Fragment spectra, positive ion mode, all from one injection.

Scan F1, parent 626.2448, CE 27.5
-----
89.0391 ... 3.90
91.0548 ... 1.10
97.0290 ... 14.40 "C5H5O2+"
117.0339 ... 13.00 "C8H5O+"
119.0495 ... 1.40
121.0652 ... 1.00
137.0596 ... 1.70
145.0285 ... 42.70 "C9H5O2+"
147.0443 ... 1.80
149.0599 ... 5.70 "C9H9O2+"
163.0393 ... 1.40
167.0341 ... 5.10 "C8H7O4+"
175.0391 ... 1.80
175.0758 ... 1.20
177.0548 ... 100.00 "C10H9O3+"
189.0548 ... 6.90 "C11H9O3+"
189.0902 ... 1.20
207.0654 ... 3.50
215.0703 ... 1.40
245.0805 ... 1.00
273.0758 ... 5.60 "C15H13O5+"
291.0864 ... 4.50 "C15H15O6+"
309.0966 ... 2.20
339.1083 ... 2.20
-----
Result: C29H40NO14+; most likely C29H36O14 as [M+NH4]+. No structure assigned.
Possible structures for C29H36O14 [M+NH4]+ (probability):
COc1cc(C=CC(=O)OCC2(O)COC(OCC3OC(OCCc4ccc(O)cc4)C(O)C(O)C3O)C2O)ccc1O, p=0.10
COc1cc(C=CC(=O)OC2C(CO)OC(OCCc3ccc(O)cc3)C(OC3OCC(O)(CO)C3O)C2O)ccc1O, p=0.05
not listed, p=0.85

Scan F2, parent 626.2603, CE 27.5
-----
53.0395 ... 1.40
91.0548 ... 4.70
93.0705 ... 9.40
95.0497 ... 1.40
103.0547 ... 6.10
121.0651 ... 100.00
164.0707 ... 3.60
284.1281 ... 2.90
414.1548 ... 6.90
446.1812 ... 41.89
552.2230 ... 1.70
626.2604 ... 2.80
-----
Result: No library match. Candidate ion formulas, none certain: C33H40NO11+ (score 0.55, explains 97%). Under C33H40NO11+: main product ions: 446.1812 C23H28NO8+, 414.1548 C22H24NO7+, 121.0651 C8H9O+, 103.0547 C8H7+, 93.0705 C7H9+, 91.0548 C7H7+.

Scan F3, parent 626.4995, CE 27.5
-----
55.0552 ... 31.20 "C4H7+"
62.0609 ... 18.80
67.0550 ... 49.51 "C5H7+"
69.0706 ... 28.00 "C5H9+"
79.0549 ... 46.51 "C6H7+"
81.0705 ... 58.59 "C6H9+"
83.0861 ... 15.91 "C6H11+"
91.0546 ... 40.70 "C7H7+"
93.0705 ... 39.21 "C7H9+"
95.0861 ... 38.31 "C7H11+"
97.0653 ... 30.10 "C6H9O+"
97.1017 ... 16.20 "C7H13+"
105.0704 ... 36.50 "C8H9+"
107.0862 ... 31.01 "C8H11+"
109.1018 ... 21.20 "C8H13+"
119.0859 ... 29.49 "C9H11+"
121.1015 ... 19.90 "C9H13+"
131.0857 ... 21.70 "C10H11+"
133.1014 ... 26.39 "C10H13+"
135.1170 ... 19.70 "C10H15+"
145.1014 ... 20.90 "C11H13+"
147.1171 ... 19.10 "C11H15+"
235.2061 ... 24.60 "C16H27O+"
253.2171 ... 18.99 "C16H29O2+"
275.2010 ... 100.00 "C18H27O2+"
292.1920 ... 23.50 "C17H26NO3+"
293.2112 ... 88.72 "C18H29O3+"
294.2430 ... 20.90 "C18H32NO2+"
-----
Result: Ion formula probably C36H68NO7+.

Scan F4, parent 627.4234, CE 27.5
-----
55.0551 ... 2.20 "C4H7+"
57.0343 ... 0.90 "C3H5O+"
67.0552 ... 5.00 "C5H7+"
69.0707 ... 1.50 "C5H9+"
79.0549 ... 2.10 "C6H7+"
81.0705 ... 4.40 "C6H9+"
83.0862 ... 1.20 "C6H11+"
91.0551 ... 2.70 "C7H7+"
93.0705 ... 3.10 "C7H9+"
95.0862 ... 2.60 "C7H11+"
104.1076 ... 1.10
105.0704 ... 1.90 "C8H9+"
107.0858 ... 2.20 "C8H11+"
109.1017 ... 1.40 "C8H13+"
117.0702 ... 1.00 "C9H9+"
119.0860 ... 1.80 "C9H11+"
121.1016 ... 1.50 "C9H13+"
131.0859 ... 1.30 "C10H11+"
133.1015 ... 1.50 "C10H13+"
135.1168 ... 1.20 "C10H15+"
143.0859 ... 1.00 "C11H11+"
145.1016 ... 1.50 "C11H13+"
147.1170 ... 0.80 "C11H15+"
275.2019 ... 1.20 "C18H27O2+"
335.2592 ... 1.60 "C21H35O3+"
365.3065 ... 2.40 "C23H41O3+"
609.4573 ... 2.60
627.4232 ... 100.00 "C36H60NaO7+ (precursor)"
-----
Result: C36H60NaO7+; most likely C36H60O7 as [M+Na]+. No structure assigned.

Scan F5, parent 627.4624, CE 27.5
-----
55.0551 ... 23.40 "C4H7+"
67.0551 ... 66.80 "C5H7+"
69.0707 ... 28.39 "C5H9+"
71.0864 ... 53.08 "C5H11+"
79.0550 ... 56.40 "C6H7+"
81.0706 ... 66.60 "C6H9+"
91.0549 ... 55.71 "C7H7+"
93.0705 ... 64.60 "C7H9+"
95.0861 ... 46.19 "C7H11+"
99.0810 ... 30.91 "C6H11O+"
105.0704 ... 50.78 "C8H9+"
107.0860 ... 37.01 "C8H11+"
109.1018 ... 22.09 "C8H13+"
119.0859 ... 42.90 "C9H11+"
121.1014 ... 26.10 "C9H13+"
131.0857 ... 32.79 "C10H11+"
133.1014 ... 32.10 "C10H13+"
135.1169 ... 23.90 "C10H15+"
145.1014 ... 25.39 "C11H13+"
147.1170 ... 23.00 "C11H15+"
161.1327 ... 22.80 "C12H17+"
179.1431 ... 36.60 "C12H19O+"
259.2061 ... 32.50 "C18H27O+"
277.2166 ... 30.40 "C18H29O2+"
333.2426 ... 28.49 "C21H33O3+"
351.2532 ... 35.50 "C21H35O4+"
609.4515 ... 80.42 "C39H61O5+ (loss of H2O)"
627.4636 ... 100.00 "C39H63O6+ (precursor)"
-----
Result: Ion formula probably C39H63O6+.

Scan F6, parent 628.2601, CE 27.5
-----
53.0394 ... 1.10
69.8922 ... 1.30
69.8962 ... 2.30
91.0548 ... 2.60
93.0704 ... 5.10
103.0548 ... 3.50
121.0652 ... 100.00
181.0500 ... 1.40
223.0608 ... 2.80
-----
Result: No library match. Candidate ion formulas, none certain: C29H42NO14+ (score 0.83, explains 83%). If right, neutral C29H38O14, [M+NH4]+. Under C29H42NO14+: main product ions: 121.0652 C8H9O+, 93.0704 C7H9+.

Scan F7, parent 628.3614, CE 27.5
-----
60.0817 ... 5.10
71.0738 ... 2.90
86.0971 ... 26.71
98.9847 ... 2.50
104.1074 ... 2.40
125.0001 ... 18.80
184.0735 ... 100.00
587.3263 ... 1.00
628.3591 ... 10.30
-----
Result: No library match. Candidate ion formulas, none certain: C32H55NO9P+ (score 0.81, explains 82%); C37H51NNaO6+ (score 0.10, explains 82%). If right, neutral C32H54NO9P, [M+H]+. Under C32H55NO9P+: assigned ions: 184.0735 C5H15NO4P+, 125.0001 C2H6O4P+, 86.0971 C5H12N+, 60.0817 C3H10N+.

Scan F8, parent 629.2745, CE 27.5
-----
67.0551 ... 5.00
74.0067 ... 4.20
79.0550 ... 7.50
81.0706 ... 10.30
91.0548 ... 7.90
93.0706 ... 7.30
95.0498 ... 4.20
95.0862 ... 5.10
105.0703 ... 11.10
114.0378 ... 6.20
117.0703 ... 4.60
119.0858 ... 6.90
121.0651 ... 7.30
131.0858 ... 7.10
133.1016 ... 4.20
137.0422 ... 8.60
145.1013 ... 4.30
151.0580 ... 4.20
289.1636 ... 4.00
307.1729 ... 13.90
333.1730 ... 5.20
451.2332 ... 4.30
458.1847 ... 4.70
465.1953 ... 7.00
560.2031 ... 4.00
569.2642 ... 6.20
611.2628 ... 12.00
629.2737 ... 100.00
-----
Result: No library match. Candidate ion formulas, none certain: C29H45N2O11S+ (score 0.09, explains 91%). Small ions: 145.1013 C11H13+, 133.1016 C10H13+, 131.0858 C10H11+, 121.0651 C8H9O+, 119.0858 C9H11+, 117.0703 C9H9+, 105.0703 C8H9+, 95.0862 C7H11+, 95.0498 C6H7O+, 93.0706 C7H9+, 91.0548 C7H7+, 81.0706 C6H9+, 79.0550 C6H7+.

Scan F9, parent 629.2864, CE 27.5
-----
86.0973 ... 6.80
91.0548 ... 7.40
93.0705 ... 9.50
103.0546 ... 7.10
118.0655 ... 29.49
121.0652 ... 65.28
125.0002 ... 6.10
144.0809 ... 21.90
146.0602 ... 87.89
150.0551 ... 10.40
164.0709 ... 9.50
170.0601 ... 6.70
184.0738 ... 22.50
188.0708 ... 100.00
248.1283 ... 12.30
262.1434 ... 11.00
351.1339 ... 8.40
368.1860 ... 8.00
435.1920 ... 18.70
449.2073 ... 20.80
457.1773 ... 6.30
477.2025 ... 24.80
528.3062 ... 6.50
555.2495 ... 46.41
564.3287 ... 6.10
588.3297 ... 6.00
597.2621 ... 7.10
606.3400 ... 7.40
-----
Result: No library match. Candidate ion formulas, none certain: C36H41N2O8+ (score 0.21, explains 94%). Small ions: 144.0809 C10H10N+, 121.0652 C8H9O+, 118.0655 C8H8N+, 103.0546 C8H7+, 93.0705 C7H9+, 91.0548 C7H7+.

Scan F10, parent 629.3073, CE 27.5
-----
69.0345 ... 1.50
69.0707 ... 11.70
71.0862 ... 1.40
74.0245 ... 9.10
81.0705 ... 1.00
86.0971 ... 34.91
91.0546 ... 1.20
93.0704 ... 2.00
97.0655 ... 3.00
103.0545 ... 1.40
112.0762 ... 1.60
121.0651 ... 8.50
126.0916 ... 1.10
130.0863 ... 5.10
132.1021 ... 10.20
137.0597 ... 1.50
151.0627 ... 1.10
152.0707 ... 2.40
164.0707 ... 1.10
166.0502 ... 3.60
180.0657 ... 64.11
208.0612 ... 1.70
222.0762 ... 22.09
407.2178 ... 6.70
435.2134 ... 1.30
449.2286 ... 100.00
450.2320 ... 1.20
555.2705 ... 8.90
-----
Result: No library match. Candidate ion formulas, none certain: C33H45N2O10+ (score 0.20, explains 88%). Small ions: 132.1021 C6H14NO2+, 130.0863 C6H12NO2+, 121.0651 C8H9O+, 86.0971 C5H12N+.

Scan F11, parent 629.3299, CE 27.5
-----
67.0548 ... 0.70 "C5H7+"
68.9519 ... 0.50
69.0707 ... 0.60 "C5H9+"
93.0707 ... 0.60 "C7H9+"
95.0860 ... 1.40 "C7H11+"
109.0456 ... 0.50
109.1021 ... 0.50 "C8H13+"
119.0860 ... 0.60 "C9H11+"
133.1012 ... 0.50 "C10H13+"
135.1165 ... 0.90 "C10H15+"
159.1173 ... 0.70 "C12H15+"
191.0328 ... 0.60 "C8H8NaO4+"
206.0553 ... 4.80 "C9H11NaO4+•"
207.0636 ... 2.40 "C9H12NaO4+"
445.2571 ... 1.10 "C24H38NaO6+"
629.3298 ... 100.00 "C33H50NaO10+ (precursor)"
-----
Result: Ion formula probably C33H50NaO10+.

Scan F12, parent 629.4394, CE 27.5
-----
55.0551 ... 0.50 "C4H7+"
67.0550 ... 1.10 "C5H7+"
79.0552 ... 0.70 "C6H7+"
81.0706 ... 1.30 "C6H9+"
91.0550 ... 0.60 "C7H7+"
93.0707 ... 0.70 "C7H9+"
95.0863 ... 1.10 "C7H11+"
105.0705 ... 0.70 "C8H9+"
107.0862 ... 0.50 "C8H11+"
119.0859 ... 0.60 "C9H11+"
133.1015 ... 0.50 "C10H13+"
159.1168 ... 0.60 "C12H15+"
611.4476 ... 0.60
629.4393 ... 100.00 "C36H62NaO7+ (precursor)"
-----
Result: Ion formula probably C36H62NaO7+.

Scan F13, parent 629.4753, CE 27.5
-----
55.0552 ... 0.60 "C4H7+"
57.0344 ... 0.60 "C3H5O+"
57.0708 ... 1.20 "C4H9+"
67.0551 ... 0.70 "C5H7+"
71.0864 ... 1.10 "C5H11+"
79.0549 ... 0.60 "C6H7+"
81.0707 ... 1.00 "C6H9+"
91.0548 ... 0.50 "C7H7+"
93.0706 ... 0.70 "C7H9+"
95.0861 ... 1.00 "C7H11+"
109.1017 ... 0.60 "C8H13+"
313.2738 ... 0.80 "C19H37O3+"
317.2096 ... 3.20 "C18H30NaO3+"
373.2351 ... 3.10 "C21H34NaO4+"
629.4755 ... 100.00 "C37H66NaO6+ (precursor)"
-----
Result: Ion formula probably C37H66NaO6+.

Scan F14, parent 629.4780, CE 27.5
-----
55.0551 ... 22.40 "C4H7+"
67.0551 ... 68.70 "C5H7+"
69.0707 ... 19.40 "C5H9+"
71.0863 ... 39.21 "C5H11+"
79.0549 ... 66.80 "C6H7+"
81.0706 ... 77.39 "C6H9+"
91.0548 ... 48.19 "C7H7+"
93.0705 ... 76.90 "C7H9+"
95.0860 ... 50.98 "C7H11+"
99.0809 ... 29.81 "C6H11O+"
105.0703 ... 27.39 "C8H9+"
107.0860 ... 43.51 "C8H11+"
109.1017 ... 17.80 "C8H13+"
119.0857 ... 24.69 "C9H11+"
121.1015 ... 29.59 "C9H13+"
131.0857 ... 20.70 "C10H11+"
133.1015 ... 20.20 "C10H13+"
135.1168 ... 29.81 "C10H15+"
145.1012 ... 17.10 "C11H13+"
149.1328 ... 13.50 "C11H17+"
161.1331 ... 16.70 "C12H17+"
179.1432 ... 56.79 "C12H19O+"
261.2213 ... 14.79 "C18H29O+"
277.2163 ... 55.71 "C18H29O2+"
335.2581 ... 56.40 "C21H35O3+"
351.2531 ... 42.60 "C21H35O4+"
611.4667 ... 100.00 "C39H63O5+ (loss of H2O)"
629.4778 ... 32.30 "C39H65O6+ (precursor)"
-----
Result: Ion formula probably C39H65O6+.

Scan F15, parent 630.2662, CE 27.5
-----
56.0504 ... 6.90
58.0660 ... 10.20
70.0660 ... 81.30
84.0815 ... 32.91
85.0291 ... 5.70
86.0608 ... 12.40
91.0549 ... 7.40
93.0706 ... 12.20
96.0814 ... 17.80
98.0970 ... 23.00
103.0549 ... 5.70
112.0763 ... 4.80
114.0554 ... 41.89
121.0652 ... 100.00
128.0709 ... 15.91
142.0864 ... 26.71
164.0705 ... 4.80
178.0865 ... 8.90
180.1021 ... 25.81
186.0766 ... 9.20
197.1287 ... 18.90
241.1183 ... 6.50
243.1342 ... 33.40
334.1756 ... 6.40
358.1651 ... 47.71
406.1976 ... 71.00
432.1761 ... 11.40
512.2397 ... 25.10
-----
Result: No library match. No confident formula. Small ions: 142.0864 C7H12NO2+, 128.0709 C6H10NO2+, 121.0652 C8H9O+, 114.0554 C5H8NO2+, 103.0549 C8H7+, 98.0970 C6H12N+, 96.0814 C6H10N+, 93.0706 C7H9+, 91.0549 C7H7+, 86.0608 C4H8NO+, 85.0291 C4H5O2+, 84.0815 C5H10N+.

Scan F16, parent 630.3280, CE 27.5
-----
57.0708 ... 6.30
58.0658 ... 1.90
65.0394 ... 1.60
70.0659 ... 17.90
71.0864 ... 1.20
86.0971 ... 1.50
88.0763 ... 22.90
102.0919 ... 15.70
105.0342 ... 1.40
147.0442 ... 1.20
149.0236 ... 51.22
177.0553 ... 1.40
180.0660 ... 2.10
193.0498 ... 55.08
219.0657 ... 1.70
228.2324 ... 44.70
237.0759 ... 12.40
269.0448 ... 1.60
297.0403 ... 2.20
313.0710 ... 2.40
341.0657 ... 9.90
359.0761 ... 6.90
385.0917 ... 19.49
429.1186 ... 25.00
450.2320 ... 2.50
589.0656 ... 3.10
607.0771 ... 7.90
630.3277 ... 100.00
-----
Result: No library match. Candidate ion formulas, none certain: C34H48NO10+ (score 0.86, explains 81%). Under C34H48NO10+: peaks explained: 429.1186 C22H21O9+, 385.0917 C20H17O8+, 359.0761 C18H15O8+, 341.0657 C18H13O7+, 313.0710 C17H13O6+, 237.0759 C12H13O5+, 228.2324 C14H30NO+, 193.0498 C10H9O4+, 149.0236 C8H5O3+, 102.0919 C5H12NO+, 88.0763 C4H10NO+, 70.0659 C4H8N+, 57.0708 C4H9+.

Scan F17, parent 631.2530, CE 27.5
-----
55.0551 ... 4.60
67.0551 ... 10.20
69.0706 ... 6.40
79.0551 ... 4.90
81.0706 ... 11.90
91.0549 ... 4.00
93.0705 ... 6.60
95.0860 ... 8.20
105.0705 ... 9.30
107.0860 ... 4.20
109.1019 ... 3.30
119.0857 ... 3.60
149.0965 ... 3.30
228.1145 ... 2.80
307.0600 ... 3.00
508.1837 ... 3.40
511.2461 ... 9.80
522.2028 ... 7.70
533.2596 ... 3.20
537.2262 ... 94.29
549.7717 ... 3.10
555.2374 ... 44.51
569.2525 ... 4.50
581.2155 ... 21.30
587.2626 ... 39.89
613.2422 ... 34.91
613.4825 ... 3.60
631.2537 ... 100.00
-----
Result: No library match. Candidate ion formulas, none certain: C34H40NaO10+ (score 0.14, explains 83%); C35H36N4NaO6+ (score 0.08, explains 83%). Losses from the precursor: H2O to 613.2422. Small ions: 105.0705 C8H9+, 95.0860 C7H11+, 93.0705 C7H9+, 81.0706 C6H9+.

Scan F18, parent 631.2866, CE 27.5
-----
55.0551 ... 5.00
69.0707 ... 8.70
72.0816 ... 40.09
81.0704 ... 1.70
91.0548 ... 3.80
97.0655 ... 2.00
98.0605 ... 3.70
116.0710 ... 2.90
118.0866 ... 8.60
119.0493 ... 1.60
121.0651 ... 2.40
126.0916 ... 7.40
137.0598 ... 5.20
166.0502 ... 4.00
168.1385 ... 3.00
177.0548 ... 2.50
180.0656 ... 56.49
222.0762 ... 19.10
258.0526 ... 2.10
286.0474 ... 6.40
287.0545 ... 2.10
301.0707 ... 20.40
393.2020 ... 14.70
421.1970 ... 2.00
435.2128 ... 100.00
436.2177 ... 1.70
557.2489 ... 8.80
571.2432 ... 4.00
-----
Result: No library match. No confident formula. Small ions: 126.0916 C7H12NO+, 118.0866 C5H12NO2+.

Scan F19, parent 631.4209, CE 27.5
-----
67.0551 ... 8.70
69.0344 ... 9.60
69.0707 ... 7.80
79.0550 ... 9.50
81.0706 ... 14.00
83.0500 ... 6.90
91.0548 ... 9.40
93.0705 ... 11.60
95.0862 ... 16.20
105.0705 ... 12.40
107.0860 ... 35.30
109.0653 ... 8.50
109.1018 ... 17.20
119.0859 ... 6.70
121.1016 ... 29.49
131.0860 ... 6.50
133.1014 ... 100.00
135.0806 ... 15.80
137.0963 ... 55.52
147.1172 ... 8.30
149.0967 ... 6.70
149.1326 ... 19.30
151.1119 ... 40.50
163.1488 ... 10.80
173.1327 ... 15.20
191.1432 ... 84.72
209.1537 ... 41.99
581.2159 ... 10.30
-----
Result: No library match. Candidate ion formulas, none certain: C37H59O8+ (score 0.81, explains 87%). If right, neutral C37H58O8, [M+H]+. Under C37H59O8+: fragments: 209.1537 C13H21O2+, 191.1432 C13H19O+, 173.1327 C13H17+, 163.1488 C12H19+, 151.1119 C10H15O+, 149.1326 C11H17+, 149.0967 C10H13O+, 147.1172 C11H15+, 137.0963 C9H13O+, 135.0806 C9H11O+, 133.1014 C10H13+, 131.0860 C10H11+, 121.1016 C9H13+, 119.0859 C9H11+, 109.1018 C8H13+, 109.0653 C7H9O+, 107.0860 C8H11+, 105.0705 C8H9+, 95.0862 C7H11+, 93.0705 C7H9+, 91.0548 C7H7+, 83.0500 C5H7O+, 81.0706 C6H9+, 79.0550 C6H7+, 69.0707 C5H9+, 69.0344 C4H5O+, 67.0551 C5H7+.

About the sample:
Study organism: Osmanthus fragrans
Instrument: Q Exactive
Dataset: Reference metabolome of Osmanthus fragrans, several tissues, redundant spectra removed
